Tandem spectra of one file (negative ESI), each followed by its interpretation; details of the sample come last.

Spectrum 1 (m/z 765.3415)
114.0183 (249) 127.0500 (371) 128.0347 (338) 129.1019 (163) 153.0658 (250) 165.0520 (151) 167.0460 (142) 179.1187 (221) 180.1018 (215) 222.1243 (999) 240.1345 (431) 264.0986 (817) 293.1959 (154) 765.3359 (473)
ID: Fragments with one fitting formula: 128.0347 C5H6NO3-, 114.0183 C4H4NO3-. Observed at 3.4 min. Energy setting: 40.

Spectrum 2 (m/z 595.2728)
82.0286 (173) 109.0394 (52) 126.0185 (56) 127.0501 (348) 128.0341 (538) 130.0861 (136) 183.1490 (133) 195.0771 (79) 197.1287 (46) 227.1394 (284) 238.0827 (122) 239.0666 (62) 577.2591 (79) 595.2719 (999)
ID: Mass differences fit H2O to 577.2591. Fragments with one fitting formula: 128.0341 C5H6NO3-, 126.0185 C5H4NO3-. Observed at 3.4 min. Energy setting: 40.

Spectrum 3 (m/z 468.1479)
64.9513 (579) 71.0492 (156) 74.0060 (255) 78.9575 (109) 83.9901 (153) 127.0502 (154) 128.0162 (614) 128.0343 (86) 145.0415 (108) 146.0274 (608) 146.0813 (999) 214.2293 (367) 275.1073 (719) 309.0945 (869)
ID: Candidate ion formulas, none certain: C17H30N3O8S2- (97% of fragment height). Fragments with one fitting formula: 146.0813 C6H12NO3-, 128.0343 C5H6NO3-. Observed at 3.4 min. Energy setting: 40.

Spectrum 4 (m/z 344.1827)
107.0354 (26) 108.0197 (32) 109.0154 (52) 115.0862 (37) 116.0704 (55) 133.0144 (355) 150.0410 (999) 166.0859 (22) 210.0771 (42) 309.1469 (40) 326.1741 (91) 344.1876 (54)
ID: Tentative composition C15H26N3O6-. Another ion of the same compound would help confirm this. The spectrum may be mixed. Observed at 3.4 min. Energy setting: 40.
Annotated peaks: 116.0704 = C5H10NO2- | 133.0144 = C4H5O5- | 210.0771 = C10H12NO4-

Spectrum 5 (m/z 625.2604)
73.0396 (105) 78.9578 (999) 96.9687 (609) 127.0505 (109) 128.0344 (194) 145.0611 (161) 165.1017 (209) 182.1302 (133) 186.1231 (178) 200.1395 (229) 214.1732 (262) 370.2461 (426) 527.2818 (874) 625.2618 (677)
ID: Mass differences fit H3PO4 to 527.2818. Fragments with one fitting formula: 128.0344 C5H6NO3-, 73.0396 C2H5N2O-. Observed at 3.4 min. Energy setting: 40.

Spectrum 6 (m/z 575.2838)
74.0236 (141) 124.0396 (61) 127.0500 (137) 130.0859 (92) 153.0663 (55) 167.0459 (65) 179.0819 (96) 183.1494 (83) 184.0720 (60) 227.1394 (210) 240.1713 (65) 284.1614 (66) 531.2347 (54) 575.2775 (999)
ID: Fragments with one fitting formula: 74.0236 C2H4NO2-. Possible markers: 74.0236 (glycinate). Observed at 3.4 min. Energy setting: 40.

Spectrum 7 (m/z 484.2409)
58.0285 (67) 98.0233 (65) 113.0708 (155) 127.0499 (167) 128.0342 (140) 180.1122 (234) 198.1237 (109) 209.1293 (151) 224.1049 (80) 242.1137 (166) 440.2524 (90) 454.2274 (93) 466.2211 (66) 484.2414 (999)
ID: Candidate ion formulas, none certain: C21H34N5O8- (87% of fragment height). Mass differences fit CH2O to 454.2274. Fragments with one fitting formula: 128.0342 C5H6NO3-, 113.0708 C5H9N2O-, 58.0285 C2H4NO-. Observed at 3.4 min. Energy setting: 40.

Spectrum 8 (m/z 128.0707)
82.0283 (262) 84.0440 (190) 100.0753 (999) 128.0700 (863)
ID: Tentative composition C6H10NO2-. The spectrum may be mixed. Observed at 3.4 min. Energy setting: 40.
Annotated peaks: 82.0283 = C4H4NO- loss of C2H6O | 84.0440 = C4H6NO- loss of C2H4O | 100.0753 = C5H10NO- loss of CO | 128.0700 = precursor

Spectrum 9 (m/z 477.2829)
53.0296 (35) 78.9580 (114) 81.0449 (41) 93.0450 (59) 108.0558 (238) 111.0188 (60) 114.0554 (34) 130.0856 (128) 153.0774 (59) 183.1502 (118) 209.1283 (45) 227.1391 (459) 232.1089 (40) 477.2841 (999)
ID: Fragments with one fitting formula: 114.0554 C5H8NO2-, 81.0449 C4H5N2-. Observed at 3.4 min. Energy setting: 40.

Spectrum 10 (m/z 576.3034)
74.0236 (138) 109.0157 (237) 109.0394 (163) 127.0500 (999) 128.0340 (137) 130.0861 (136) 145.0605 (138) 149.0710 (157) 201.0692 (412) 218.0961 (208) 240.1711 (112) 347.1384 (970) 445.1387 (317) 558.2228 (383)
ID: Fragments with one fitting formula: 128.0340 C5H6NO3-, 74.0236 C2H4NO2-. The spectrum may be mixed. Observed at 3.5 min. Energy setting: 40.

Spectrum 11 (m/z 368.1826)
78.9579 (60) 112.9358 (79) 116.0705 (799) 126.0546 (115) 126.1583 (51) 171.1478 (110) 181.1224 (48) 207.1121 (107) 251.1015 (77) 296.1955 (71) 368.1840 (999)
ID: Candidate ion formulas, none certain: C17H26N3O6- (78% of fragment height). Fragments with one fitting formula: 116.0705 C5H10NO2-. Observed at 3.4 min. Energy setting: 40.

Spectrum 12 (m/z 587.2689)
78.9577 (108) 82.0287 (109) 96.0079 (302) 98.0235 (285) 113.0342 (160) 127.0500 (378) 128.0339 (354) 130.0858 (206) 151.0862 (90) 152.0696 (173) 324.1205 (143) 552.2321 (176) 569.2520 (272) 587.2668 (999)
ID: Mass differences fit H2O to 569.2520. Fragments with one fitting formula: 128.0339 C5H6NO3-. Observed at 3.4 min. Energy setting: 40.

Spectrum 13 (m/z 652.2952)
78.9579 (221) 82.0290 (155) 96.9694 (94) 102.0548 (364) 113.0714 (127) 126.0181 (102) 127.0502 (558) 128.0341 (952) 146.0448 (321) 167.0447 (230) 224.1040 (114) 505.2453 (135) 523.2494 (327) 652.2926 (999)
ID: Mass differences fit C5H7NO3 to 523.2494. Fragments with one fitting formula: 128.0341 C5H6NO3-, 113.0714 C5H9N2O-, 102.0548 C4H8NO2-, 82.0290 C4H4NO-. Observed at 3.5 min. Energy setting: 40.

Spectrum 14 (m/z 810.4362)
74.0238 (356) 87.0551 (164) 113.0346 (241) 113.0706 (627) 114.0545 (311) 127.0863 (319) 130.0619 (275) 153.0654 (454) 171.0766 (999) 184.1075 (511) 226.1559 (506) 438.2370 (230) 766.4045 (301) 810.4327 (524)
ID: Fragments with one fitting formula: 87.0551 C3H7N2O-, 74.0238 C2H4NO2-. Possible markers: 74.0238 (glycinate). Observed at 3.4 min. Energy setting: 40.

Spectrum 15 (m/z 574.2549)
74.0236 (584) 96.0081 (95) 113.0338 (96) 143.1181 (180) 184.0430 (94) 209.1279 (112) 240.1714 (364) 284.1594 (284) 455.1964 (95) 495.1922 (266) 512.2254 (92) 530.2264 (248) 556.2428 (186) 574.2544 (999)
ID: Candidate ion formulas, none certain: C32H36N3O7- (96% of fragment height). Mass differences fit H2O to 556.2428. Fragments with one fitting formula: 113.0338 C4H5N2O2-, 96.0081 C4H2NO2-, 74.0236 C2H4NO2-. Possible markers: 74.0236 (glycinate). Observed at 3.4 min. Energy setting: 40.

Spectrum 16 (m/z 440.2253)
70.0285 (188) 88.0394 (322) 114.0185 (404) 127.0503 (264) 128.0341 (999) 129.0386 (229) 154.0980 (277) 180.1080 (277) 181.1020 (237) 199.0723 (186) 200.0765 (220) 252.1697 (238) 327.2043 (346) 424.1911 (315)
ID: Fragments with one fitting formula: 128.0341 C5H6NO3-, 114.0185 C4H4NO3-, 88.0394 C3H6NO2-, 70.0285 C3H4NO-. Observed at 3.4 min. Energy setting: 40.

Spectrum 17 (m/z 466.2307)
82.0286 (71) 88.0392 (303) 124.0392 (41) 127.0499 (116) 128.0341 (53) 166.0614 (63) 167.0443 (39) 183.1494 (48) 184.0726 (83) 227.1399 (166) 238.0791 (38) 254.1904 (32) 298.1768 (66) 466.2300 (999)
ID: Fragments with one fitting formula: 128.0341 C5H6NO3-, 88.0392 C3H6NO2-. Observed at 3.4 min. Energy setting: 40.

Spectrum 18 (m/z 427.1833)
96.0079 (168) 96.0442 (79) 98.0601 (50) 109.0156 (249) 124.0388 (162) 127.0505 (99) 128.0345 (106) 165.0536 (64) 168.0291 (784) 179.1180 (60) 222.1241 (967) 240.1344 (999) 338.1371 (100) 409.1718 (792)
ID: Candidate ion formulas, none certain: C18H27N4O8- (98% of fragment height); C23H27N2O6- (98% of fragment height). Mass differences fit H2O to 409.1718. Fragments with one fitting formula: 128.0345 C5H6NO3-. Observed at 3.4 min. Energy setting: 40.

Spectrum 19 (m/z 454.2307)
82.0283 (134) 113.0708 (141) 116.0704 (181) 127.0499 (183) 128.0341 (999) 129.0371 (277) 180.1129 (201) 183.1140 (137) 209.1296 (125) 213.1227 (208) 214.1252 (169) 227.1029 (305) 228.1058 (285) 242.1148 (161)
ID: Fragments with one fitting formula: 128.0341 C5H6NO3-, 116.0704 C5H10NO2-, 113.0708 C5H9N2O-. The spectrum may be mixed. Observed at 3.4 min. Energy setting: 40.

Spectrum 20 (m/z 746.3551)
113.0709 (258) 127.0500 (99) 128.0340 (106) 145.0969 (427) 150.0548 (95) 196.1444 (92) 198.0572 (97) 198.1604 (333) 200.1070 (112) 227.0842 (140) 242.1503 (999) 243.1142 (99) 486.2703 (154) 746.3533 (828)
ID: Tentatively CSCCC(NC(=O)C(N)CCC(=O)O)C(=O)N1CCCC1C(=O)NC(Cc1ccccc1)C(=O)N1CCCC1C(=O)NC(CCCCN)C(=O)O or a related isomer (C35H53N7O9S, [M-H]-). Class: Polypeptides. Observed at 3.4 min. Energy setting: 40.
Possible structures for C35H53N7O9S [M-H]- (probability): CSCCC(NC(=O)C(N)CCC(=O)O)C(=O)N1CCCC1C(=O)NC(Cc1ccccc1)C(=O)N1CCCC1C(=O)NC(CCCCN)C(=O)O 0.35 | not listed 0.65
Annotated peaks: 113.0709 = C5H9N2O- | 127.0500 = C5H7N2O2- | 128.0340 = C5H6NO3- | 145.0969 = C6H13N2O2- | 196.1444 = C10H18N3O- | 198.1604 = C10H20N3O- | 200.1070 = C13H14NO- | 746.3533 = precursor

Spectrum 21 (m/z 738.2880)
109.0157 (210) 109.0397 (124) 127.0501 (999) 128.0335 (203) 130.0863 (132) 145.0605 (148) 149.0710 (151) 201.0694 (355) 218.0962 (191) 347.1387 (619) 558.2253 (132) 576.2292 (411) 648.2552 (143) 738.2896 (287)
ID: Candidate ion formulas, none certain: C37H44N3O13- (97% of fragment height). Mass differences fit C6H10O5 to 576.2292. Observed at 3.4 min. Energy setting: 40.

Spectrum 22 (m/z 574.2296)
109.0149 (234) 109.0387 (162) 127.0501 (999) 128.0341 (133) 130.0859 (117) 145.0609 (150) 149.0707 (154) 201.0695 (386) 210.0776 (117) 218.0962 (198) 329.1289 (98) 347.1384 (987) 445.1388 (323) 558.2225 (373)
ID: Fragments with one fitting formula: 128.0341 C5H6NO3-. Observed at 3.4 min. Energy setting: 40.

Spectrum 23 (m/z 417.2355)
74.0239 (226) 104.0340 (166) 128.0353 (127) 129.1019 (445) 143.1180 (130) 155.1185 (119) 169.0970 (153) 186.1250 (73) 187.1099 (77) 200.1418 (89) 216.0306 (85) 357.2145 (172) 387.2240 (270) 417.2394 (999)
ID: Candidate ion formulas, none certain: C18H33N4O7- (94% of fragment height). Mass differences fit CH2O to 387.2240. Fragments with one fitting formula: 155.1185 C8H15N2O-, 104.0340 C3H6NO3-, 74.0239 C2H4NO2-. Possible markers: 74.0239 (glycinate). Observed at 3.4 min. Energy setting: 40.

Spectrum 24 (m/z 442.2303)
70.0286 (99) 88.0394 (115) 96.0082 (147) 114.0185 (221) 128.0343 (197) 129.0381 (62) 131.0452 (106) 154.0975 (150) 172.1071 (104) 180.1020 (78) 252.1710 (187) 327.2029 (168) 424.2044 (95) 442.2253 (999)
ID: Fragments with one fitting formula: 128.0343 C5H6NO3-, 114.0185 C4H4NO3-, 96.0082 C4H2NO2-, 88.0394 C3H6NO2-, 70.0286 C3H4NO-. Observed at 3.4 min. Energy setting: 40.

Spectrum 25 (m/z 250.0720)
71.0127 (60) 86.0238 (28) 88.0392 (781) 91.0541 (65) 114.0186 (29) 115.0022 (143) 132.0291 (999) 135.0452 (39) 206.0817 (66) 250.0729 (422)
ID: [M-H]- of C12H13NO5, probably Phenylacetylaspartic acid, O=C(O)CC(NC(=O)Cc1ccccc1)C(=O)O. Class: Carboxylic acids and derivatives. Observed at 3.4 min. Energy setting: 40.
Possible structures for C12H13NO5 [M-H]- (probability): Phenylacetylaspartic acid, O=C(O)CC(NC(=O)Cc1ccccc1)C(=O)O 0.85 | not listed 0.15
Annotated peaks: 71.0127 = C3H3O2- | 88.0392 = C3H6NO2- | 91.0541 = C7H7- | 115.0022 = C4H3O4- | 132.0291 = C4H6NO4- | 206.0817 = C11H12NO3- loss of CO2 | 250.0729 = precursor

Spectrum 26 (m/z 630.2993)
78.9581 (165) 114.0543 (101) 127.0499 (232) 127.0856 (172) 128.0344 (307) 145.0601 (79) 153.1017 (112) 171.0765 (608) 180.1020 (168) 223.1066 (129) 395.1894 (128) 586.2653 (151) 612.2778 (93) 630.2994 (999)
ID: Fragments with one fitting formula: 145.0601 C5H9N2O3-, 128.0344 C5H6NO3-. Observed at 3.4 min. Energy setting: 40.

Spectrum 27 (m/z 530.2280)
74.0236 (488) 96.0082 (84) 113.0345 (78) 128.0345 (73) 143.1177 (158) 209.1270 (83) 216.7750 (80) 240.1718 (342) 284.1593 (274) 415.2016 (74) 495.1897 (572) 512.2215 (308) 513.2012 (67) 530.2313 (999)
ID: Candidate ion formulas, none certain: C27H36N3O6S- (90% of fragment height). Mass differences fit H2O + NH3 to 495.1897. Fragments with one fitting formula: 128.0345 C5H6NO3-, 96.0082 C4H2NO2-, 74.0236 C2H4NO2-. Possible markers: 74.0236 (glycinate). Observed at 3.4 min. Energy setting: 40.

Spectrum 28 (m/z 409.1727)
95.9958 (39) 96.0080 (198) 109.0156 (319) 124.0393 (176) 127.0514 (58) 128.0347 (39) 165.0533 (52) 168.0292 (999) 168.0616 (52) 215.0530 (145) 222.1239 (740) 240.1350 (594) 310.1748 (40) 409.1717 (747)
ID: Candidate ion formulas, none certain: C18H25N4O7- (97% of fragment height). Fragments with one fitting formula: 96.0080 C4H2NO2-. Observed at 3.4 min. Energy setting: 40.

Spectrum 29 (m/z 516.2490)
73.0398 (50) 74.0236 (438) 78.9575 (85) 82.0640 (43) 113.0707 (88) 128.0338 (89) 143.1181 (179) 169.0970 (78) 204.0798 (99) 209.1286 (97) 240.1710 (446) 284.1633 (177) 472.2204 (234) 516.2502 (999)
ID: Candidate ion formulas, none certain: C30H34N3O5- (83% of fragment height). Fragments with one fitting formula: 74.0236 C2H4NO2-, 73.0398 C2H5N2O-. Possible markers: 74.0236 (glycinate). Observed at 3.4 min. Energy setting: 40.
